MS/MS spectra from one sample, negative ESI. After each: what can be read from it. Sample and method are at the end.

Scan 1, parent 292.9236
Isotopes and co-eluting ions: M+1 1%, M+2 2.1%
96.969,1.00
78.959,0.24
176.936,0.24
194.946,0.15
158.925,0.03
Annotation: Likely inorganic or metal-containing ion. Estimated probability 0.80. It comes off at 60 s. CE 35.

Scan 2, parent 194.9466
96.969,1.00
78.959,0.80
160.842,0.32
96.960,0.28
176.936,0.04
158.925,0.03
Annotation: Likely inorganic or metal-containing ion. Estimated probability 0.80. It comes off at 65 s. CE 35.

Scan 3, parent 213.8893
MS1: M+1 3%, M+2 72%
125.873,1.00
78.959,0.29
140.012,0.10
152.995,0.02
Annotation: Likely inorganic or metal-containing ion. Estimated probability 0.80. It comes off at 70 s. CE 35.

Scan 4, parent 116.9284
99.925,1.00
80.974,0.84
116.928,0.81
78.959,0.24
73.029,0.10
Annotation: Likely inorganic or metal-containing ion. Estimated probability 0.80. It comes off at 66 s. CE 35.

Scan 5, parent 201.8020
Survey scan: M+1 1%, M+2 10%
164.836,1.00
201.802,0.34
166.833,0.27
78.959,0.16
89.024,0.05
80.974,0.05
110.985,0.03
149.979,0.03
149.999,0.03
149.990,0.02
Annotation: Likely inorganic or metal-containing ion. Estimated probability 0.80. It comes off at 65 s. CE 35.

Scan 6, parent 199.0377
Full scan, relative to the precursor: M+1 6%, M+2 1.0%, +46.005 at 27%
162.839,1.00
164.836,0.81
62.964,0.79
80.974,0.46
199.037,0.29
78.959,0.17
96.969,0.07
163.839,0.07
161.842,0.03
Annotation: Ion C5H12O6P-, likely [M-H]- of C5H13O6P; structure open. Some main peaks are unassigned, so the spectrum may be mixed. It comes off at 67 s. CE 35.

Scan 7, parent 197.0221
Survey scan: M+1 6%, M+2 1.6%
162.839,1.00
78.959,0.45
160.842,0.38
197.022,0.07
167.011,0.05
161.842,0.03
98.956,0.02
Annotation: Likely inorganic or metal-containing ion. Estimated probability 0.80. It comes off at 68 s. CE 35.

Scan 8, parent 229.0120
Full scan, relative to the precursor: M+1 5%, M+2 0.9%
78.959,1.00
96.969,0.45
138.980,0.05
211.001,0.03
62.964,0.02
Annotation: Tentatively Ribose-5-phosphate, O=CC(O)C(O)C(O)COP(=O)(O)O (C5H11O8P, [M-H]-). Estimated probability 0.59. It comes off at 68 s. CE 35.
Structure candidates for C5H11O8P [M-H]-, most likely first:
  Ribose-5-phosphate, O=CC(O)C(O)C(O)COP(=O)(O)O (0.59)
  Ribose 5-phosphate, O=P(O)(O)OCC1OC(O)C(O)C1O (0.08)
  other (0.33)
Annotated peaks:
  78.959 = O3P-
  96.969 = H2O4P-
  138.980 = C2H4O5P- loss of C3H6O3

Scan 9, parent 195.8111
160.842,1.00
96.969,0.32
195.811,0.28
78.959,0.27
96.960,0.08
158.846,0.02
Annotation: Likely inorganic or metal-containing ion. Estimated probability 0.80. It comes off at 64 s. CE 35.

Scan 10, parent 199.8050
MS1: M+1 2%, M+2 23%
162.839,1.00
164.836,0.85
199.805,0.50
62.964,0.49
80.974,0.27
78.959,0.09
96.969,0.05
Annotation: Likely inorganic or metal-containing ion. Estimated probability 0.80. It comes off at 69 s. CE 35.

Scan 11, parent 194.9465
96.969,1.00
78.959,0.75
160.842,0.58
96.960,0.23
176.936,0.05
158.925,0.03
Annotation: Likely inorganic or metal-containing ion. Estimated probability 0.80. It comes off at 61 s. CE 35.

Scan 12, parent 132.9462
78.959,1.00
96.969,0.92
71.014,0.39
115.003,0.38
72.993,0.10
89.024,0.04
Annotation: Likely inorganic or metal-containing ion. Estimated probability 0.80. The spectrum may be mixed. It comes off at 66 s. CE 35.

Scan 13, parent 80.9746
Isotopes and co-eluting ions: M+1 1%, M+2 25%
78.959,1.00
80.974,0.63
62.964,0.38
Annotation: Ion formula H2O3P-; adduct and structure open. Possibly formed in the source. It comes off at 62 s. CE 35.

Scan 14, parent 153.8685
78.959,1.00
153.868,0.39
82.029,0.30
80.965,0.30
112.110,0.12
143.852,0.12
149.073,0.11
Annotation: Likely inorganic or metal-containing ion. This scan alone may not settle the call. Estimated probability 0.78. It comes off at 63 s. CE 35.

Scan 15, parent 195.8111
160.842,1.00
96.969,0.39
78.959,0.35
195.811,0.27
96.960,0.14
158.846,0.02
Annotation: Likely inorganic or metal-containing ion. Estimated probability 0.80. It comes off at 69 s. CE 35.

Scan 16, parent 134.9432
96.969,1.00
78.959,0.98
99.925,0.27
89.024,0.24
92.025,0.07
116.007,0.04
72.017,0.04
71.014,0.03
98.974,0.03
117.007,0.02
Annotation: No annotation. The spectrum may be mixed. It comes off at 60 s. CE 35.

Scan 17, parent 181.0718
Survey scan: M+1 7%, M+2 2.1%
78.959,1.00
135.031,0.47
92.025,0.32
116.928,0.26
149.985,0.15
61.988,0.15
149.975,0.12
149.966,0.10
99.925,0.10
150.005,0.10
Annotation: Ion formula probably C6H13O6-. This scan alone may not settle the call. Some main peaks are unassigned, so the spectrum may be mixed. It comes off at 68 s. CE 35.

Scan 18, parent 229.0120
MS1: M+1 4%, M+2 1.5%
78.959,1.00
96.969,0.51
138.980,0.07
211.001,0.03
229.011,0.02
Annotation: Tentatively Ribose-5-phosphate, O=CC(O)C(O)C(O)COP(=O)(O)O (C5H11O8P, [M-H]-). Estimated probability 0.59. It comes off at 61 s. CE 35.
Structure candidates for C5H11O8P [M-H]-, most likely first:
  Ribose-5-phosphate, O=CC(O)C(O)C(O)COP(=O)(O)O (0.59)
  Ribose 5-phosphate, O=P(O)(O)OCC1OC(O)C(O)C1O (0.08)
  other (0.33)
Annotated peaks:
  78.959 = O3P-
  96.969 = H2O4P-
  138.980 = C2H4O5P- loss of C3H6O3
  229.011 = C5H10O8P- (precursor)

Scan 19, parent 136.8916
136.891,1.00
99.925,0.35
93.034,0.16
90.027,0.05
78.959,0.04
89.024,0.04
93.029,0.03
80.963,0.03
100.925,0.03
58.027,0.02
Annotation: Likely inorganic or metal-containing ion. Estimated probability 0.80. It comes off at 68 s. CE 35.

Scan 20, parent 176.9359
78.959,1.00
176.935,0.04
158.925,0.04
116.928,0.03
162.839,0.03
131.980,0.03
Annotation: Likely inorganic or metal-containing ion. This scan alone may not settle the call. Estimated probability 0.78. It comes off at 69 s. CE 35.

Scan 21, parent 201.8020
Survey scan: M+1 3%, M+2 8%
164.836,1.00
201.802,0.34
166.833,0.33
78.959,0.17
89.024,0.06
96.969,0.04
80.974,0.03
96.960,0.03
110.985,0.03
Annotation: Likely inorganic or metal-containing ion. Estimated probability 0.80. It comes off at 69 s. CE 35.

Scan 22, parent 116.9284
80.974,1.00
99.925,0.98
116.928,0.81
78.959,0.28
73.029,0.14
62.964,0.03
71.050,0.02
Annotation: Likely inorganic or metal-containing ion. Estimated probability 0.80. It comes off at 61 s. CE 35.

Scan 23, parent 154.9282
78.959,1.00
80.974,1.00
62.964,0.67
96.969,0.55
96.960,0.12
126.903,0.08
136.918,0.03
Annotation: Likely inorganic or metal-containing ion. Estimated probability 0.80. The spectrum may be mixed. It comes off at 70 s. CE 35.

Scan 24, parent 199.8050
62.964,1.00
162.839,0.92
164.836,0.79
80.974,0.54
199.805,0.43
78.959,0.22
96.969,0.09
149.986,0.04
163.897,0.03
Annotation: Likely inorganic or metal-containing ion. Estimated probability 0.80. It comes off at 59 s. CE 35.

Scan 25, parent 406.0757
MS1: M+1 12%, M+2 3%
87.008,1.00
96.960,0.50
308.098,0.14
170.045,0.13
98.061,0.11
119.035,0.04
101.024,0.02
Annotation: Ranked ion formulas (unconfirmed): C22H16NO5S-, score 0.62. The first would be C22H17NO5S as [M-H]-. Under C22H16NO5S-: peaks explained: 170.045 C7H8NO4-, 119.035 C4H7O4-, 96.960 HO4S-, 87.008 C3H3O3-. It comes off at 59 s. CE 35.

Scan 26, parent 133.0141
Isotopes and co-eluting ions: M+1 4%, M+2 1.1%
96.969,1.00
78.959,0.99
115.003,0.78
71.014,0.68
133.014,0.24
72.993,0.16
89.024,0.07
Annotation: Ion formula C4H5O5-; adduct and structure open. Some main peaks are unassigned, so the spectrum may be mixed. It comes off at 63 s. CE 35.

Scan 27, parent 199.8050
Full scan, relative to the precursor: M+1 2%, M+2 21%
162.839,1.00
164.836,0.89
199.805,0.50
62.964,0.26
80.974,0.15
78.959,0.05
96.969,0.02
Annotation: Likely inorganic or metal-containing ion. Estimated probability 0.80. It comes off at 64 s. CE 35.

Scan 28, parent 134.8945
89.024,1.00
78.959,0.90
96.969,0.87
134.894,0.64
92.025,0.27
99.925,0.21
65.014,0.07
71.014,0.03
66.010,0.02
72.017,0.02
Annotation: Likely inorganic or metal-containing ion. This scan alone may not settle the call. Estimated probability 0.78. The spectrum may be mixed. It comes off at 66 s. CE 35.

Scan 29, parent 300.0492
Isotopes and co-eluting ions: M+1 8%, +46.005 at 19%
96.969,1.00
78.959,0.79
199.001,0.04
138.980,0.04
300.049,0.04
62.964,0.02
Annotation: Tentatively N-Acetyl-D-Glucosamine 6-Phosphate, CC(=O)NC1C(O)OC(COP(=O)(O)O)C(O)C1O (C8H16NO9P, [M-H]-). Likely class: Organooxygen compounds. Estimated probability 0.61. It comes off at 70 s. CE 35.
Structure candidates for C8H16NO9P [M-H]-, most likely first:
  N-Acetyl-D-Glucosamine 6-Phosphate, CC(=O)NC1C(O)OC(COP(=O)(O)O)C(O)C1O (0.61)
  CC(=O)NC(C=O)C(O)C(O)C(O)COP(=O)(O)O (0.07)
  other (0.32)
Annotated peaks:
  78.959 = O3P-
  96.969 = H2O4P-
  138.980 = C2H4O5P-
  199.001 = C4H8O7P-
  300.049 = C8H15NO9P- (precursor)

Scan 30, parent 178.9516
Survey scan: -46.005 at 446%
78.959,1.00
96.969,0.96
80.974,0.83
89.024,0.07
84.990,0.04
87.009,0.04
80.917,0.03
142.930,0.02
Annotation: Likely inorganic or metal-containing ion. Estimated probability 0.80. It comes off at 68 s. CE 35.

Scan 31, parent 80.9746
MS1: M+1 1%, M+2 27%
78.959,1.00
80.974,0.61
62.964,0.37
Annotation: Ion formula H2O3P-; adduct and structure open. Possibly formed in the source. It comes off at 67 s. CE 35.

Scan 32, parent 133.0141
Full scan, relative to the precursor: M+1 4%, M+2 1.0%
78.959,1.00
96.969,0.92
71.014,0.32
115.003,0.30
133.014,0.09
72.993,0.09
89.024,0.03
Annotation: Ion formula C4H5O5-; adduct and structure open. Some main peaks are unassigned, so the spectrum may be mixed. It comes off at 67 s. CE 35.

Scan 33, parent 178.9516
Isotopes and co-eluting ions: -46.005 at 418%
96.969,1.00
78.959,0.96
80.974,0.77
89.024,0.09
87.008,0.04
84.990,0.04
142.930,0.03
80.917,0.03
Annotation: Likely inorganic or metal-containing ion. Estimated probability 0.80. It comes off at 61 s. CE 35.

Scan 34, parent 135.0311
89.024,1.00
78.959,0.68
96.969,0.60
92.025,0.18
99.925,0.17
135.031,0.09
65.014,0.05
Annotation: Ion formula C5H3N4O-; adduct and structure open. This scan alone may not settle the call. The spectrum may be mixed. It comes off at 69 s. CE 35.

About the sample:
Organism or sample type: Homo sapiens
Instrument: Thermo Fusion Tribrid Orbitrap
Treatment: none (non-IBD control)
Material: colon biopsy
Clinical group: non-IBD control
Sample metadata: factor: Control; chromatography: Reversed phase; ACQUITY UPLC CSH C18 (100 x 1 mm, 1.7 um); sample source: Biopsy
Title: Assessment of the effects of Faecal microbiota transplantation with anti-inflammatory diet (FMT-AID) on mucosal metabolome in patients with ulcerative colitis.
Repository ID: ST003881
